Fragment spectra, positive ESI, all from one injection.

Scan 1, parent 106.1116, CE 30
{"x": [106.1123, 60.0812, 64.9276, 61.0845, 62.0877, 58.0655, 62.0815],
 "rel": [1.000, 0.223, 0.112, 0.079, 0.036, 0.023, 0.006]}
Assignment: Low-mass fragments fit 60.0812 C3H10N+. tR 321 s.

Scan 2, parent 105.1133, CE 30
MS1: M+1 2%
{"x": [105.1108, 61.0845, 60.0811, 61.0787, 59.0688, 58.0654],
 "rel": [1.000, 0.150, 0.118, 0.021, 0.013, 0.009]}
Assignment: Low-mass fragments fit 60.0811 C3H10N+, 58.0654 C3H8N+. tR 321 s.

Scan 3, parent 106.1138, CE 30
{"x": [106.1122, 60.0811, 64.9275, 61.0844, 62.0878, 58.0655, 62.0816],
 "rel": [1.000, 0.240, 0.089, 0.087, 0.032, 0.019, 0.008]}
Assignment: Tentatively Choline, C[N+](C)(C)CCO (C5H14NO, [M]+). The selected precursor is its M+2 isotope peak. tR 321 s.

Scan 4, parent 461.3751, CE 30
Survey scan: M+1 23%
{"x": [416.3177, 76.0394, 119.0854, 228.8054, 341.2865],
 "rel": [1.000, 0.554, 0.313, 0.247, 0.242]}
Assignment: Best ion formula, uncertain: C28H49N2O3+. Likely class: Steroids and steroid derivatives. tR 322 s.
Peaks:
- 416.3177 C26H42NO3+ (C2H7N lost)
- 119.0854 C9H11+
- 76.0394 C2H6NO2+

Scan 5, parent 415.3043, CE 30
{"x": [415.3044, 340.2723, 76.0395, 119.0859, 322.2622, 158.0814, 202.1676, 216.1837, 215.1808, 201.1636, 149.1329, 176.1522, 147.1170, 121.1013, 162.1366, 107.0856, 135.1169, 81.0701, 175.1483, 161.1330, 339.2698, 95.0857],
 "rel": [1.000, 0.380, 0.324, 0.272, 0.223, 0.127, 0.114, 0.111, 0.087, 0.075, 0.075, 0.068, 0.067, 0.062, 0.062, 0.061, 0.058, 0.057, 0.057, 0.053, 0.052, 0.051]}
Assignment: Ion formula C26H40NO3+; adduct and structure open. Likely class: Steroids and steroid derivatives. The selected precursor is its M+1 isotope peak. tR 322 s.

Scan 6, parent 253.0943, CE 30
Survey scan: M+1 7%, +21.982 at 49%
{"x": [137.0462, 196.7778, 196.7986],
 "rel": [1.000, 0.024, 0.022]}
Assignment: [M+H]+ of C10H12N4O4; a weak lead is Deoxyinosine, O=c1[nH]cnc2c1ncn2C1CC(O)C(CO)O1 or something close to it. tR 325 s.
Peaks:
- 137.0462 C5H5N4O+
Possible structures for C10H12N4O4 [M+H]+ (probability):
- Deoxyinosine, O=c1[nH]cnc2c1ncn2C1CC(O)C(CO)O1, p=0.38
- O=c1[nH]cnc2c1ncn2C1OC(CO)CC1O, p=0.11
- O=c1[nH]cnc2c1ncn2C1COC(CO)C1O, p=0.04
- other, p=0.47

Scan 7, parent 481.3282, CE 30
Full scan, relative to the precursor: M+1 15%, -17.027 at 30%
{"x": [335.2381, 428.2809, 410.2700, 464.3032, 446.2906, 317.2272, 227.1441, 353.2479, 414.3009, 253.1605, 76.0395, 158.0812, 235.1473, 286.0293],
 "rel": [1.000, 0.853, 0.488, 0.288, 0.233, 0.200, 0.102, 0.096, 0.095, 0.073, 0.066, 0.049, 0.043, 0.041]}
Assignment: Tentatively 7-oxo-glycodeoxycholate, CC(CCC(=O)NCC(=O)O)C1CCC2C3C(=O)CC4CC(O)CCC4(C)C3CC(O)C12C (C26H41NO6, [M+NH4]+). Likely class: Steroids and steroid derivatives. tR 325 s.
Peaks:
- 464.3032 C26H42NO6+ (NH3 lost)
- 446.2906 C26H40NO5+ (H2O + NH3 lost)
- 428.2809 C26H38NO4+ (2 H2O + NH3 lost)
- 410.2700 C26H36NO3+ (H9NO3 lost)
- 353.2479 C24H33O2+
- 335.2381 C24H31O+
- 317.2272 C24H29+
- 227.1441 C16H19O+
- 158.0812 C7H12NO3+
- 76.0395 C2H6NO2+
Possible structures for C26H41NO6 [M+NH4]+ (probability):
- 7-oxo-glycodeoxycholate, CC(CCC(=O)NCC(=O)O)C1CCC2C3C(=O)CC4CC(O)CCC4(C)C3CC(O)C12C, p=0.60
- other, p=0.40

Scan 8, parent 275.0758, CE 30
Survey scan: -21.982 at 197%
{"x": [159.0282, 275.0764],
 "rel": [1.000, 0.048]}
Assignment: Ion C10H12N4NaO4+, likely [M+Na]+ of C10H12N4O4; structure open. Another ion of the same compound would help confirm this. tR 325 s.
Peaks:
- 275.0764 C10H12N4NaO4+ (precursor)
- 159.0282 C5H4N4NaO+

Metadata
Species: Homo sapiens
Instrument: Thermo Q Exactive Plus Orbitrap
Sample: method: HILIC, positive mode; material: jejunum lumen supernatant; time: time point 20; factor: Time point 20
Study: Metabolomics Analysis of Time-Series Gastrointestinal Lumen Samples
